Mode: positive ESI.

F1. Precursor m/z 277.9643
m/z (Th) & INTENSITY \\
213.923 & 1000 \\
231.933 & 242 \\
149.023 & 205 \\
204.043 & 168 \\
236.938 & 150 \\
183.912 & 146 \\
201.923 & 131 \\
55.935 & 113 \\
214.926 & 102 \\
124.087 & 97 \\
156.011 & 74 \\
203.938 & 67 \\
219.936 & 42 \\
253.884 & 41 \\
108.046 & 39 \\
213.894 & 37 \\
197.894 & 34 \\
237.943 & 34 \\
Reads as inorganic or metal-containing ion. Confidence 0.80. RT = 144 s

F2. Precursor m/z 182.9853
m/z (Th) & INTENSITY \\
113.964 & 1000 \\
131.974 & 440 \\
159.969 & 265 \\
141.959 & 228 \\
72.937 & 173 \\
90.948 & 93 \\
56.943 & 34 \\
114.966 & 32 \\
Reads as inorganic or metal-containing ion. Confidence 0.80. RT = 148 s

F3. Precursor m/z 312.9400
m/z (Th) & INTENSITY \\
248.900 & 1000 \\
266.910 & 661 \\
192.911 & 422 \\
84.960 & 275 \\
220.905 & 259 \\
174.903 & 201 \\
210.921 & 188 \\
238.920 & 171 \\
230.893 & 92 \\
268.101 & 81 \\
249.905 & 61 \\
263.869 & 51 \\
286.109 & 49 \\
Reads as inorganic or metal-containing ion. Confidence 0.80. RT = 144 s

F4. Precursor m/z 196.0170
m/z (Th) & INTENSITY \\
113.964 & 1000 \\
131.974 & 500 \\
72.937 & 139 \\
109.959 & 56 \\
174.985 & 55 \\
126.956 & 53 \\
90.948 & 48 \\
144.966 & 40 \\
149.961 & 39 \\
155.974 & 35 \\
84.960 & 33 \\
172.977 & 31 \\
Reads as inorganic or metal-containing ion. Confidence 0.80. RT = 142 s

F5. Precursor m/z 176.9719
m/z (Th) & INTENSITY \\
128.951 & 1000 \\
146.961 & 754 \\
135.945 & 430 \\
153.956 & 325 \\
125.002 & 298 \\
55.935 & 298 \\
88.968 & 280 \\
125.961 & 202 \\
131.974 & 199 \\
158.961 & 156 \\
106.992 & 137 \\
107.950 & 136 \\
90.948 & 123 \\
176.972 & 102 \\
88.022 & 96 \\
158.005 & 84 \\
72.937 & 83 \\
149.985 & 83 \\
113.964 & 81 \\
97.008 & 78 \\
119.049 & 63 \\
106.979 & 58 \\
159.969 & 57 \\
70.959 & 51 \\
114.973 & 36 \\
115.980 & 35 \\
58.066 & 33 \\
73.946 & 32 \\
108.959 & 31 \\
Reads as inorganic or metal-containing ion. Confidence 0.80. RT = 144 s

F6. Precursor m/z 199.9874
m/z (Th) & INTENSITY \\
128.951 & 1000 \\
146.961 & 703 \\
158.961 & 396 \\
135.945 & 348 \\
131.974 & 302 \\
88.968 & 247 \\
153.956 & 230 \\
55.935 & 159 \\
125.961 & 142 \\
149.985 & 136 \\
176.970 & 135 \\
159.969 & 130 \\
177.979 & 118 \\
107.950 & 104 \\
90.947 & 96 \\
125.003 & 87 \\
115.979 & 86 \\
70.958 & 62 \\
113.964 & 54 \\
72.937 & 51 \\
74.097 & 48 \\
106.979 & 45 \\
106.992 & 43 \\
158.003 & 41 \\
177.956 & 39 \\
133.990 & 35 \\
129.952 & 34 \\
Reads as inorganic or metal-containing ion. Confidence 0.80. RT = 144 s

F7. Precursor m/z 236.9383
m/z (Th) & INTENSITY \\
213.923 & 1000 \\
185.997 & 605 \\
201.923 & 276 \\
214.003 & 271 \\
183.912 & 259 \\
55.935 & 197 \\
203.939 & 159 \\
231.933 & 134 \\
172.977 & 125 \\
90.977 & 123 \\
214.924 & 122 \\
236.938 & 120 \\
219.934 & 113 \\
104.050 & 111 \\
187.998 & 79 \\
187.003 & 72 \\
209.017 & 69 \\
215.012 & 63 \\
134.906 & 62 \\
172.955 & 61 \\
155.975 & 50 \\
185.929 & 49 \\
Reads as inorganic or metal-containing ion. Confidence 0.65. RT = 141 s

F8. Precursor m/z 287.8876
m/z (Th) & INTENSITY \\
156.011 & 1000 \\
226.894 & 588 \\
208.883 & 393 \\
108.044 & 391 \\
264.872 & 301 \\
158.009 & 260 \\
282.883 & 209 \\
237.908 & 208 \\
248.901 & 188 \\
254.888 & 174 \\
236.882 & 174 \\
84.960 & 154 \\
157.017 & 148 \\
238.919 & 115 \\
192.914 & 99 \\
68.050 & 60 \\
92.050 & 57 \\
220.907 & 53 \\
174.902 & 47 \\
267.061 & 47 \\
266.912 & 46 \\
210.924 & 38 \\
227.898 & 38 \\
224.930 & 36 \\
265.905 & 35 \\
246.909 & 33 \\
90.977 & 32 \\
Reads as inorganic or metal-containing ion. This scan alone may not settle the call. Confidence 0.78. RT = 142 s

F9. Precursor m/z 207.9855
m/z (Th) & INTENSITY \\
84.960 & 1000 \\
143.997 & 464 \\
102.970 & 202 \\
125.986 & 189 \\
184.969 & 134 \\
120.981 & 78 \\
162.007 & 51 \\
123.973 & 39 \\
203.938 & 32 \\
Reads as inorganic or metal-containing ion. Confidence 0.80. RT = 143 s

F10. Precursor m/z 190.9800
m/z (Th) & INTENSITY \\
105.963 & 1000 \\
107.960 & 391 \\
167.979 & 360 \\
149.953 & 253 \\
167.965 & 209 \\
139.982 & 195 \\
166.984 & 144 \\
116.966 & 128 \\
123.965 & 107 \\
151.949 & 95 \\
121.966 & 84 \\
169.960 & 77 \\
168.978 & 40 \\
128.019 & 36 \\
Reads as inorganic or metal-containing ion. Confidence 0.80. RT = 142 s

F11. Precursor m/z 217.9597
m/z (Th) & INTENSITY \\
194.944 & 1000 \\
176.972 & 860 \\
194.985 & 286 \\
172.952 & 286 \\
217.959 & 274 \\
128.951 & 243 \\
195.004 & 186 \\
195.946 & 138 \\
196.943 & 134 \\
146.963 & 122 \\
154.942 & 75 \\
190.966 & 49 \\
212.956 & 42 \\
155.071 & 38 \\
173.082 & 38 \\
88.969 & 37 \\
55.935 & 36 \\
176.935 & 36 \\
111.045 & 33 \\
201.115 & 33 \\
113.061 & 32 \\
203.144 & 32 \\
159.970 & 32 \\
Reads as inorganic or metal-containing ion. Confidence 0.80. RT = 142 s

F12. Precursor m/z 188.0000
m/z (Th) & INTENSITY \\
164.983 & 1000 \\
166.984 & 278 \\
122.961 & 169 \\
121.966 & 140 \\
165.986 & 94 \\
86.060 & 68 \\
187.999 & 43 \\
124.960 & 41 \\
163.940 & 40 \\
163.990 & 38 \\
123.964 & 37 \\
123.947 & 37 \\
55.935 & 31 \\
Reads as inorganic or metal-containing ion. Confidence 0.80. RT = 143 s

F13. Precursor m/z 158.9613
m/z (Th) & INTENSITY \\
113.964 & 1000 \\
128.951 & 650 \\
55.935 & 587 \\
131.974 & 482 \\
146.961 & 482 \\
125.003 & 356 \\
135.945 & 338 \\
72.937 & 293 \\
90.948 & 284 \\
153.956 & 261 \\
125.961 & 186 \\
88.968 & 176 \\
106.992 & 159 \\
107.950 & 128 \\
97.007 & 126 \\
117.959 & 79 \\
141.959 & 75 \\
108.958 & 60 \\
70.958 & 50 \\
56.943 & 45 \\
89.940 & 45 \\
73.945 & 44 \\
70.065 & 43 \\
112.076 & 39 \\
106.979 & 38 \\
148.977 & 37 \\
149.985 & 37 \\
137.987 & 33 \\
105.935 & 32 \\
Reads as inorganic or metal-containing ion. Confidence 0.80. RT = 148 s

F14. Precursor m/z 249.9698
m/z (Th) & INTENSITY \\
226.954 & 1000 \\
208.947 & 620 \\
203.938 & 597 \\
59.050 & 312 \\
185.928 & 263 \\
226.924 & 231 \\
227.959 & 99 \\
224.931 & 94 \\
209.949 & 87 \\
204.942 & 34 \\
Reads as inorganic or metal-containing ion. Confidence 0.80. RT = 141 s

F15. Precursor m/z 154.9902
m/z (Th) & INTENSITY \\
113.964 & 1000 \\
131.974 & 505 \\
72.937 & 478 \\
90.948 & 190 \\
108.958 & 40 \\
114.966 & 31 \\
Reads as inorganic or metal-containing ion. Confidence 0.80. RT = 140 s

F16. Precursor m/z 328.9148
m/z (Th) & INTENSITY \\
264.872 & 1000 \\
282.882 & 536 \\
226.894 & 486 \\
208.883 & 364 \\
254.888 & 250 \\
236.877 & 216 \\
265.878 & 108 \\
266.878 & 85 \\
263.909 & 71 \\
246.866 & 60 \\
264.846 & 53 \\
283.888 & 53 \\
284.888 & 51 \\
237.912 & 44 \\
Reads as inorganic or metal-containing ion. Confidence 0.80. RT = 141 s

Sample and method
Mass spectrometer: Q Exactive
Preparation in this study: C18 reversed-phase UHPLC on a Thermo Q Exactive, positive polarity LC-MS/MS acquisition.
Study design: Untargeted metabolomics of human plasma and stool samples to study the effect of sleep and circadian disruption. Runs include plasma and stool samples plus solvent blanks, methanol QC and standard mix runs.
Method: C18 RP-UHPLC, positive mode, Q Exactive
Run type: standard
Study: ONR HumanStudy
